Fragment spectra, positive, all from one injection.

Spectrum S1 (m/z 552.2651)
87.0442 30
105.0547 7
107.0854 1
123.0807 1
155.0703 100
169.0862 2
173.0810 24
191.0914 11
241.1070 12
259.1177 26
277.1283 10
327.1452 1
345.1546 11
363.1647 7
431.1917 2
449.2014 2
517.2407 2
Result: [M+NH4]+ of C24H38O13, probably CC(O)CC(=O)OC(C)CC(=O)OC(C)CC(=O)OC(C)CC(=O)OC(C)CC(=O)OC(C)CC(=O)O. Likely class: Carboxylic acids and derivatives. Estimated probability 0.76. RT = 487 s.
Possible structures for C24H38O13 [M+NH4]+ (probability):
  CC(O)CC(=O)OC(C)CC(=O)OC(C)CC(=O)OC(C)CC(=O)OC(C)CC(=O)OC(C)CC(=O)O, p=0.76
  something else, p=0.24
Assigned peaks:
  363.1647 C16H27O9+
  345.1546 C16H25O8+
  277.1283 C12H21O7+
  259.1177 C12H19O6+
  241.1070 C12H17O5+
  191.0914 C8H15O5+
  173.0810 C8H13O4+
  155.0703 C8H11O3+
  105.0547 C4H9O3+
  87.0442 C4H7O2+

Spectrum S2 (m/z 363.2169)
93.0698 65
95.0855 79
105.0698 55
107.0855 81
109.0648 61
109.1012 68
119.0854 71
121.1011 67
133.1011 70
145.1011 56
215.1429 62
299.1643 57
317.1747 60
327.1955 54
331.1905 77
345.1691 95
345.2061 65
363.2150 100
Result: The ion is C21H31O5+. Estimated probability 0.99. RT = 502 s.
Assigned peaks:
  363.2150 C21H31O5+ (precursor)
  345.2061 C21H29O4+
  331.1905 C20H27O4+
  327.1955 C21H27O3+
  317.1747 C19H25O4+
  299.1643 C19H23O3+
  215.1429 C15H19O+
  145.1011 C11H13+
  133.1011 C10H13+
  119.0854 C9H11+
  109.1012 C8H13+
  109.0648 C7H9O+
  107.0855 C8H11+
  105.0698 C8H9+
  95.0855 C7H11+
  93.0698 C7H9+

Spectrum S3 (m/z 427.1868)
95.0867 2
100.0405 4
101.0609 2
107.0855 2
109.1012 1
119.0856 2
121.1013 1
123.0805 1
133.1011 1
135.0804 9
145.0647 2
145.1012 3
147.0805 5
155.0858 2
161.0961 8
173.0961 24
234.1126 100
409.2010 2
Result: [M+H]+ of C23H26N2O6; best candidate, uncertain: CC(C)(c1ccc(OCC2CNC(=O)O2)cc1)c1ccc(OCC2CNC(=O)O2)cc1. Estimated probability 0.55. RT = 489 s.
Possible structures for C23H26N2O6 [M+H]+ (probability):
  CC(C)(c1ccc(OCC2CNC(=O)O2)cc1)c1ccc(OCC2CNC(=O)O2)cc1, p=0.55
  something else, p=0.45
Assigned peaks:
  234.1126 C13H16NO3+
  173.0961 C12H13O+
  161.0961 C11H13O+
  147.0805 C10H11O+
  135.0804 C9H11O+

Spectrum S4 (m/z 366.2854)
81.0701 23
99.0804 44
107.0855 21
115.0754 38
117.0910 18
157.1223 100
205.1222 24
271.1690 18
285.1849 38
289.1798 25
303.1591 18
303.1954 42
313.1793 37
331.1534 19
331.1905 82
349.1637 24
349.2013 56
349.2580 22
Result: Likely formula C18H36O6 ([M+NH4]+, ion C18H40NO6+). Estimated probability 0.83. RT = 503 s.
Assigned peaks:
  349.2580 C18H37O6+
  157.1223 C9H17O2+
  117.0910 C6H13O2+
  115.0754 C6H11O2+
  107.0855 C8H11+
  99.0804 C6H11O+
  81.0701 C6H9+

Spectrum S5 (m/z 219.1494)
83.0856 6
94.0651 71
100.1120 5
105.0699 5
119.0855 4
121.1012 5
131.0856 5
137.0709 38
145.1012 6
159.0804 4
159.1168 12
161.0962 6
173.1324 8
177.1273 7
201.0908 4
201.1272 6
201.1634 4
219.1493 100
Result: [M+H]+ of C13H18N2O, probably 1-cyclohexyl-3-phenylurea, O=C(Nc1ccccc1)NC1CCCCC1. Likely class: Benzene and substituted derivatives. Estimated probability 0.77. RT = 505 s.
Possible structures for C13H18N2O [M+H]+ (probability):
  1-cyclohexyl-3-phenylurea, O=C(Nc1ccccc1)NC1CCCCC1, p=0.77
  something else, p=0.23
Assigned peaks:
  219.1493 C13H19N2O+ (precursor)
  177.1273 C12H17O+
  161.0962 C11H13O+
  159.1168 C12H15+
  159.0804 C11H11O+
  145.1012 C11H13+
  137.0709 C7H9N2O+
  131.0856 C10H11+
  119.0855 C9H11+
  105.0699 C8H9+
  100.1120 C6H14N+
  94.0651 C6H8N+
  83.0856 C6H11+

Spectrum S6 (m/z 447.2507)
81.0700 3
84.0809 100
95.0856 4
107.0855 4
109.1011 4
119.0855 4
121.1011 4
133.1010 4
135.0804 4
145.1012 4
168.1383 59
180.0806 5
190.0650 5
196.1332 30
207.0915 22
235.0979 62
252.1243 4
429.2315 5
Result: [M+H]+ of C25H30N6O2, probably CCCCC(=O)NC1(C(=O)NCc2ccc(-c3ccccc3-c3nn[nH]n3)cc2)CCCC1. Estimated probability 0.72. RT = 493 s.
Possible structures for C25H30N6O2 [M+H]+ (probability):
  CCCCC(=O)NC1(C(=O)NCc2ccc(-c3ccccc3-c3nn[nH]n3)cc2)CCCC1, p=0.72
  something else, p=0.28
Assigned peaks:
  252.1243 C14H14N5+
  235.0979 C14H11N4+
  207.0915 C14H11N2+
  196.1332 C11H18NO2+
  190.0650 C14H8N+
  180.0806 C13H10N+
  168.1383 C10H18NO+
  145.1012 C11H13+
  107.0855 C8H11+
  95.0856 C7H11+
  84.0809 C5H10N+

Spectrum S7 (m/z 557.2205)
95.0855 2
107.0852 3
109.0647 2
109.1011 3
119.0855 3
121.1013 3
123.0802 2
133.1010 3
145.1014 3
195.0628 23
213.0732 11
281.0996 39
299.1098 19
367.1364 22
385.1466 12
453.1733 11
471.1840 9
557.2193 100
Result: [M+Na]+ of C24H38O13, probably CC(O)CC(=O)OC(C)CC(=O)OC(C)CC(=O)OC(C)CC(=O)OC(C)CC(=O)OC(C)CC(=O)O. Likely class: Carboxylic acids and derivatives. Estimated probability 0.77. RT = 487 s.
Possible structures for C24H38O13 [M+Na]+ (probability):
  CC(O)CC(=O)OC(C)CC(=O)OC(C)CC(=O)OC(C)CC(=O)OC(C)CC(=O)OC(C)CC(=O)O, p=0.77
  something else, p=0.23
Assigned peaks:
  557.2193 C24H38NaO13+ (precursor)
  471.1840 C20H32NaO11+
  453.1733 C20H30NaO10+
  385.1466 C16H26NaO9+
  367.1364 C16H24NaO8+
  299.1098 C12H20NaO7+
  281.0996 C12H18NaO6+
  213.0732 C8H14NaO5+
  195.0628 C8H12NaO4+
  145.1014 C11H13+
  133.1010 C10H13+
  123.0802 C8H11O+
  119.0855 C9H11+
  109.1011 C8H13+
  109.0647 C7H9O+
  107.0852 C8H11+
  95.0855 C7H11+

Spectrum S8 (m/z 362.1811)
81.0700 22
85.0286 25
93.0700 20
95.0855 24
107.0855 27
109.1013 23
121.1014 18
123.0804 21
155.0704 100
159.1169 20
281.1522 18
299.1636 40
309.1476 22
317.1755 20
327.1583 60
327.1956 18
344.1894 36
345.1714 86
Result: Tentative composition C16H28NO8+. Estimated probability 0.56. RT = 490 s.
Assigned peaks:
  159.1169 C12H15+
  155.0704 C8H11O3+
  123.0804 C8H11O+
  109.1013 C8H13+
  107.0855 C8H11+
  95.0855 C7H11+
  93.0700 C7H9+
  85.0286 C4H5O2+
  81.0700 C6H9+

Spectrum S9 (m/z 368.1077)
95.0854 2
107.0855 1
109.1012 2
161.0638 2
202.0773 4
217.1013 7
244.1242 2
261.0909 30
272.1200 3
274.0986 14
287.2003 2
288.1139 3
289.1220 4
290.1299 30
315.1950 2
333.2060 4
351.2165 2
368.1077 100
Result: [M+H]+ of C16H18FN3O4S; a weak lead is CC(C)c1nc(N(C)S(C)(=O)=O)nc(-c2ccc(F)cc2)c1C(=O)O or something close to it. Estimated probability 0.51. RT = 541 s.
Possible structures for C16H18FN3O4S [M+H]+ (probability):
  CC(C)c1nc(N(C)S(C)(=O)=O)nc(-c2ccc(F)cc2)c1C(=O)O, p=0.28
  something else, p=0.72
Assigned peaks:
  368.1077 C16H19FN3O4S+ (precursor)
  290.1299 C15H17FN3O2+
  289.1220 C15H16FN3O2+•
  288.1139 C15H15FN3O2+
  274.0986 C14H13FN3O2+
  272.1200 C15H15FN3O+
  261.0909 C10H17N2O4S+
  244.1242 C14H15FN3+
  202.0773 C11H9FN3+
  161.0638 C7H13O2S+
  109.1012 C8H13+
  107.0855 C8H11+
  95.0854 C7H11+

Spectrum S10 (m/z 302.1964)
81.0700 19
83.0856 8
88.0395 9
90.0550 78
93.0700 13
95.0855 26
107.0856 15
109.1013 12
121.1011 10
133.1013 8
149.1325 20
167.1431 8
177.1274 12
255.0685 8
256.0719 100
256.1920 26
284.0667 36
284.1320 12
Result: Likely formula C15H27NO5 ([M+H]+, ion C15H28NO5+). Estimated probability 0.93. RT = 490 s.
Assigned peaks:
  177.1274 C12H17O+
  167.1431 C11H19O+
  149.1325 C11H17+
  133.1013 C10H13+
  109.1013 C8H13+
  107.0856 C8H11+
  95.0855 C7H11+
  93.0700 C7H9+
  90.0550 C3H8NO2+
  88.0395 C3H6NO2+
  83.0856 C6H11+
  81.0700 C6H9+

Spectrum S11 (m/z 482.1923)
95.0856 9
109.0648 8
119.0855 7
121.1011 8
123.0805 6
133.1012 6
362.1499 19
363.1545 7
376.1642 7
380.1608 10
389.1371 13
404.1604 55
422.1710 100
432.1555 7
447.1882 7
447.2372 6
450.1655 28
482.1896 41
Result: Likely formula C25H27N3O7 ([M+H]+, ion C25H28N3O7+). Estimated probability 0.87. RT = 493 s.
Assigned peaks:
  482.1896 C25H28N3O7+ (precursor)
  450.1655 C24H24N3O6+
  432.1555 C24H22N3O5+
  422.1710 C23H24N3O5+
  404.1604 C23H22N3O4+
  380.1608 C21H22N3O4+
  362.1499 C21H20N3O3+
  133.1012 C10H13+
  123.0805 C8H11O+
  119.0855 C9H11+
  109.0648 C7H9O+
  95.0856 C7H11+

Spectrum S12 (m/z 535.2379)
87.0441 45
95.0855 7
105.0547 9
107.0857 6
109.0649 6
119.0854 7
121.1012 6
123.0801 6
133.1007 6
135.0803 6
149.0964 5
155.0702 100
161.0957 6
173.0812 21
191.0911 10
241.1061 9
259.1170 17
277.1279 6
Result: [M+H]+ of C24H38O13, probably CC(O)CC(=O)OC(C)CC(=O)OC(C)CC(=O)OC(C)CC(=O)OC(C)CC(=O)OC(C)CC(=O)O. Likely class: Carboxylic acids and derivatives. Estimated probability 0.72. RT = 486 s.
Possible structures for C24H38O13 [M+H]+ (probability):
  CC(O)CC(=O)OC(C)CC(=O)OC(C)CC(=O)OC(C)CC(=O)OC(C)CC(=O)OC(C)CC(=O)O, p=0.72
  something else, p=0.28
Assigned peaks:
  277.1279 C12H21O7+
  259.1170 C12H19O6+
  241.1061 C12H17O5+
  191.0911 C8H15O5+
  173.0812 C8H13O4+
  161.0957 C11H13O+
  155.0702 C8H11O3+
  149.0964 C10H13O+
  135.0803 C9H11O+
  133.1007 C10H13+
  123.0801 C8H11O+
  119.0854 C9H11+
  109.0649 C7H9O+
  107.0857 C8H11+
  105.0547 C4H9O3+
  95.0855 C7H11+
  87.0441 C4H7O2+

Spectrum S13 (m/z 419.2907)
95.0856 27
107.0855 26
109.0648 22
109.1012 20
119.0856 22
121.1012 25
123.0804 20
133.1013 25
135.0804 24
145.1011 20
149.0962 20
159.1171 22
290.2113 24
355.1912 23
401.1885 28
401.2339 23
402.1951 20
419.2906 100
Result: Tentative composition C24H39N2O4+. This scan alone may not settle the call. Estimated probability 0.90. RT = 498 s.
Assigned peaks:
  419.2906 C24H39N2O4+ (precursor)
  290.2113 C18H28NO2+
  159.1171 C12H15+
  149.0962 C10H13O+
  145.1011 C11H13+
  135.0804 C9H11O+
  133.1013 C10H13+
  123.0804 C8H11O+
  119.0856 C9H11+
  109.1012 C8H13+
  109.0648 C7H9O+
  107.0855 C8H11+
  95.0856 C7H11+

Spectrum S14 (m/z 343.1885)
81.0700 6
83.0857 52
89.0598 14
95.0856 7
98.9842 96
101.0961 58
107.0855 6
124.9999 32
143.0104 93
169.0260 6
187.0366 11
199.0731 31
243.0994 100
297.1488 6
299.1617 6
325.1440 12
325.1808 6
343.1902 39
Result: [M+H]+ of C14H31O7P; best candidate, uncertain: bis(2-butoxyethyl) 2-hydroxyethyl phosphate, CCCCOCCOP(=O)(OCCO)OCCOCCCC. Estimated probability 0.62. RT = 492 s.
Possible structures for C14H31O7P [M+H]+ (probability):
  bis(2-butoxyethyl) 2-hydroxyethyl phosphate, CCCCOCCOP(=O)(OCCO)OCCOCCCC, p=0.62
  CCCCOCCOCCOP(=O)(O)OCCOCCCC (in silico), p=0.05
  something else, p=0.33
Assigned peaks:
  343.1902 C14H32O7P+ (precursor)
  299.1617 C12H28O6P+
  243.0994 C8H20O6P+
  199.0731 C6H16O5P+
  187.0366 C4H12O6P+
  169.0260 C4H10O5P+
  143.0104 C2H8O5P+
  124.9999 C2H6O4P+
  107.0855 C8H11+
  101.0961 C6H13O+
  98.9842 H4O4P+
  95.0856 C7H11+
  89.0598 C4H9O2+
  83.0857 C6H11+
  81.0700 C6H9+

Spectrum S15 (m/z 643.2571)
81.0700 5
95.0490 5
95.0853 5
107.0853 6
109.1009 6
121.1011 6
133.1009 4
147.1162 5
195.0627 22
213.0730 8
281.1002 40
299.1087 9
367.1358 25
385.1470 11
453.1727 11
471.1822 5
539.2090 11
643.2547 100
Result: Likely formula C28H44O15 ([M+Na]+, ion C28H44NaO15+). Likely class: Carboxylic acids and derivatives. This scan alone may not settle the call. Estimated probability 0.90. RT = 532 s.
Possible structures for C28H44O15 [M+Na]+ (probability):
  CC(O)CC(=O)OC(C)CC(=O)OC(C)CC(=O)OC(C)CC(=O)OC(C)CC(=O)OC(C)CC(=O)OC(C)CC(=O)O, p=0.43
  something else, p=0.57
Assigned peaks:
  643.2547 C28H44NaO15+ (precursor)
  539.2090 C24H36NaO12+
  471.1822 C20H32NaO11+
  453.1727 C20H30NaO10+
  385.1470 C16H26NaO9+
  367.1358 C16H24NaO8+
  281.1002 C12H18NaO6+
  213.0730 C8H14NaO5+
  195.0627 C8H12NaO4+
  147.1162 C11H15+
  133.1009 C10H13+
  109.1009 C8H13+
  107.0853 C8H11+
  95.0853 C7H11+
  95.0490 C6H7O+
  81.0700 C6H9+

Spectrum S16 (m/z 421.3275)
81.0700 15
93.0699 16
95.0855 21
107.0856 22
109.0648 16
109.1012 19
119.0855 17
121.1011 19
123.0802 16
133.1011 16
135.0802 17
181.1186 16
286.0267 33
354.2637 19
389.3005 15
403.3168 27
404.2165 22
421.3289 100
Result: Tentative composition C21H45N2O6+. This scan alone may not settle the call. Estimated probability 0.73. RT = 512 s.
Assigned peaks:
  421.3289 C21H45N2O6+ (precursor)
  403.3168 C21H43N2O5+
  389.3005 C20H41N2O5+
  354.2637 C20H36NO4+
  181.1186 C6H17N2O4+
  135.0802 C9H11O+
  133.1011 C10H13+
  123.0802 C8H11O+
  119.0855 C9H11+
  109.1012 C8H13+
  109.0648 C7H9O+
  107.0856 C8H11+
  95.0855 C7H11+
  93.0699 C7H9+
  81.0700 C6H9+

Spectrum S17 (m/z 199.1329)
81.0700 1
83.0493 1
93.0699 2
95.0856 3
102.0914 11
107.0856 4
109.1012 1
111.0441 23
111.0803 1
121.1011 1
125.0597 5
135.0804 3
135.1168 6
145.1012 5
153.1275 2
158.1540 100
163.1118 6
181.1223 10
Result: Likely formula C11H18O3 ([M+H]+, ion C11H19O3+). Much of the strong signal is not assigned to this ion. RT = 489 s

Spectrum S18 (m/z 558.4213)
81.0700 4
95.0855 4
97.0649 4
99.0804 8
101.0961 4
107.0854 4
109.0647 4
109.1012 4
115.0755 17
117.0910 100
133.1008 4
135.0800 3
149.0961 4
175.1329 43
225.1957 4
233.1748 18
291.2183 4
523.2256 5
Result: [M+NH4]+ of C27H56O10; best candidate, uncertain: PPG (9), CC(O)COC(C)COC(C)COC(C)COC(C)COC(C)COC(C)COC(C)COC(C)CO. Estimated probability 0.64. RT = 511 s.
Possible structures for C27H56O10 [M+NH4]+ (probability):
  PPG (9), CC(O)COC(C)COC(C)COC(C)COC(C)COC(C)COC(C)COC(C)COC(C)CO, p=0.64
  something else, p=0.36
Assigned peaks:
  233.1748 C12H25O4+
  175.1329 C9H19O3+
  117.0910 C6H13O2+
  115.0755 C6H11O2+
  109.1012 C8H13+
  107.0854 C8H11+
  101.0961 C6H13O+
  99.0804 C6H11O+

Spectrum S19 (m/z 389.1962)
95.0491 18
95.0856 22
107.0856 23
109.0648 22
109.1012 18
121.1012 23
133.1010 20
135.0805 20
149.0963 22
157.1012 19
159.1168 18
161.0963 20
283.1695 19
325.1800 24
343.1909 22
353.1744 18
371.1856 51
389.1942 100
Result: Tentative composition C20H30NaO6+. Estimated probability 0.72. RT = 486 s.
Assigned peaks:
  389.1942 C20H30NaO6+ (precursor)
  283.1695 C19H23O2+
  161.0963 C11H13O+
  159.1168 C12H15+
  157.1012 C12H13+
  149.0963 C10H13O+
  135.0805 C9H11O+
  133.1010 C10H13+
  109.1012 C8H13+
  109.0648 C7H9O+
  107.0856 C8H11+
  95.0856 C7H11+
  95.0491 C6H7O+

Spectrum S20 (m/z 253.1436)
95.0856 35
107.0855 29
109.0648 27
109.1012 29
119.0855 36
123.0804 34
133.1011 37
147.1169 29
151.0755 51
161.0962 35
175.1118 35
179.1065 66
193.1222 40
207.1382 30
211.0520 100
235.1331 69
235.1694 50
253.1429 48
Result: The ion is C14H21O4+. Estimated probability 1.00. RT = 501 s.
Assigned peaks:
  253.1429 C14H21O4+ (precursor)
  235.1331 C14H19O3+
  207.1382 C13H19O2+
  193.1222 C12H17O2+
  179.1065 C11H15O2+
  175.1118 C12H15O+
  161.0962 C11H13O+
  151.0755 C9H11O2+
  147.1169 C11H15+
  133.1011 C10H13+
  123.0804 C8H11O+
  119.0855 C9H11+
  109.1012 C8H13+
  109.0648 C7H9O+
  107.0855 C8H11+
  95.0856 C7H11+

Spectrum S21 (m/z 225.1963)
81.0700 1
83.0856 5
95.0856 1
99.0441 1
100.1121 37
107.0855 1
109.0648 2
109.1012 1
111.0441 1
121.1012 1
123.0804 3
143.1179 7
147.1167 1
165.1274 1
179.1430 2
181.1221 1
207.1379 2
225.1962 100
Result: [M+H]+ of C13H24N2O, probably Dicyclohexylurea, O=C(NC1CCCCC1)NC1CCCCC1. Likely class: Organic carbonic acids and derivatives. Estimated probability 0.71. RT = 513 s.
Possible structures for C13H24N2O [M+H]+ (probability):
  Dicyclohexylurea, O=C(NC1CCCCC1)NC1CCCCC1, p=0.71
  something else, p=0.29
Assigned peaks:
  225.1962 C13H25N2O+ (precursor)
  179.1430 C12H19O+
  143.1179 C7H15N2O+
  123.0804 C8H11O+
  109.0648 C7H9O+
  100.1121 C6H14N+
  83.0856 C6H11+

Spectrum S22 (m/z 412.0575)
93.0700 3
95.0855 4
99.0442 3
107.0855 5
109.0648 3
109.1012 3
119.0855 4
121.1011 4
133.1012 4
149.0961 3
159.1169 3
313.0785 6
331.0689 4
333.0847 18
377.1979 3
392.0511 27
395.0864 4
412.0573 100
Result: [M+H]+ of C17H12F3N3O4S; a weak lead is Carboxylic acid celecoxib, NS(=O)(=O)c1ccc(-n2nc(C(F)(F)F)cc2-c2ccc(C(=O)O)cc2)cc1 or something close to it. Estimated probability 0.52. RT = 519 s.
Possible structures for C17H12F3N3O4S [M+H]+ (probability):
  Carboxylic acid celecoxib, NS(=O)(=O)c1ccc(-n2nc(C(F)(F)F)cc2-c2ccc(C(=O)O)cc2)cc1, p=0.42
  something else, p=0.58
Assigned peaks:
  412.0573 C17H13F3N3O4S+ (precursor)
  392.0511 C17H12F2N3O4S+
  333.0847 C17H12F3N2O2+
  331.0689 C17H10F3N2O2+
  119.0855 C9H11+
  109.0648 C7H9O+
  107.0855 C8H11+
  99.0442 C5H7O2+
  95.0855 C7H11+
  93.0700 C7H9+

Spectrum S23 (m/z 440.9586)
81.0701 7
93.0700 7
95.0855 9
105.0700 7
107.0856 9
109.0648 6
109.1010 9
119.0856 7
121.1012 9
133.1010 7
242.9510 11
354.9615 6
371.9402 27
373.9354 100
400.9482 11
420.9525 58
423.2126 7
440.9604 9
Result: Losses from the precursor: HF to 420.9525. By mass alone: 133.1010 C10H13+, 119.0856 C9H11+, 109.1010 C8H13+, 109.0648 C7H9O+, 107.0856 C8H11+, 105.0700 C8H9+, 95.0855 C7H11+, 93.0700 C7H9+, 81.0701 C6H9+. RT = 536 s

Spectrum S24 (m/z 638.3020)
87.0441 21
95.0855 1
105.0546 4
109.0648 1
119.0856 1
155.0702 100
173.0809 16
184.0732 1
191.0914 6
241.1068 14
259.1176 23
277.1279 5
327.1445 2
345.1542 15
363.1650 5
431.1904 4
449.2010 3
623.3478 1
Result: [M+NH4]+ of C28H44O15, probably CC(O)CC(=O)OC(C)CC(=O)OC(C)CC(=O)OC(C)CC(=O)OC(C)CC(=O)OC(C)CC(=O)OC(C)CC(=O)O. Likely class: Carboxylic acids and derivatives. Estimated probability 0.75. RT = 532 s.
Possible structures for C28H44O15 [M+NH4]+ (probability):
  CC(O)CC(=O)OC(C)CC(=O)OC(C)CC(=O)OC(C)CC(=O)OC(C)CC(=O)OC(C)CC(=O)OC(C)CC(=O)O, p=0.75
  something else, p=0.25
Assigned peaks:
  363.1650 C16H27O9+
  345.1542 C16H25O8+
  277.1279 C12H21O7+
  259.1176 C12H19O6+
  241.1068 C12H17O5+
  191.0914 C8H15O5+
  173.0809 C8H13O4+
  155.0702 C8H11O3+
  105.0546 C4H9O3+
  87.0441 C4H7O2+

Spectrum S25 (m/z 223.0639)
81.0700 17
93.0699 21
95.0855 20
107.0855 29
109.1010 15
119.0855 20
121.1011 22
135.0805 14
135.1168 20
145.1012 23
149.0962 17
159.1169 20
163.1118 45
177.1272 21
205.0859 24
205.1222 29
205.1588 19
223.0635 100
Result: By mass alone: 135.0805 C9H11O+, 119.0855 C9H11+, 107.0855 C8H11+, 95.0855 C7H11+, 93.0699 C7H9+, 81.0700 C6H9+. RT = 490 s

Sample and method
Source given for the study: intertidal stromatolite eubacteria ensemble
Acquired on: Q Exactive
This injection: setting: stromatolite barrage pool; material: pool water (dissolved organic matter); extract: methanol (100%); method: C18 reverse phase, positive ESI, Q Exactive; site: S5
Study: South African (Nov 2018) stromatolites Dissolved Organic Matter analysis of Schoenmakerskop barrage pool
